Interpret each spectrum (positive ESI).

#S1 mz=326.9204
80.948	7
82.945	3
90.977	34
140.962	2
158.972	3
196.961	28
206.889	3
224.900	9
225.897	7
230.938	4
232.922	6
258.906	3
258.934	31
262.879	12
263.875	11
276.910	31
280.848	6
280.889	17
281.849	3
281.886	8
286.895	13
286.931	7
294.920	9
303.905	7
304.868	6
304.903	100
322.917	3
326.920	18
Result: Reads as inorganic or metal-containing ion. It comes off at 0.6 min.

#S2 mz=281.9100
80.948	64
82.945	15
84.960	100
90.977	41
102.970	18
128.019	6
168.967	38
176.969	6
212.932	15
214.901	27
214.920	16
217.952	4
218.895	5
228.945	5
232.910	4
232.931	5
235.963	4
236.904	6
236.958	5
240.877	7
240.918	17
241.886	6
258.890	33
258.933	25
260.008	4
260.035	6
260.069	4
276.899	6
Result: Reads as inorganic or metal-containing ion. It comes off at 0.6 min.

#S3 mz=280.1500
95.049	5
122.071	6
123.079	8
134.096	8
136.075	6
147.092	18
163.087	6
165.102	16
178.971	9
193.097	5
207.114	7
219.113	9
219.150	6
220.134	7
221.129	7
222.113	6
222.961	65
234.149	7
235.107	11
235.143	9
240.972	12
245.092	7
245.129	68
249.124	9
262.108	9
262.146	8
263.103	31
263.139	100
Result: Not annotated. It comes off at 0.7 min.

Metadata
Source given for the study: environmental samples
Acquired on: Q Exactive
Preparation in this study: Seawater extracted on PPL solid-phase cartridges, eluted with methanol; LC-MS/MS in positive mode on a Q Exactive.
Extract: PPL solid-phase extraction
Material: seawater dissolved organic matter
Method: positive mode
Data set: Marine DOM Hawaii K-Bay Survey
Repository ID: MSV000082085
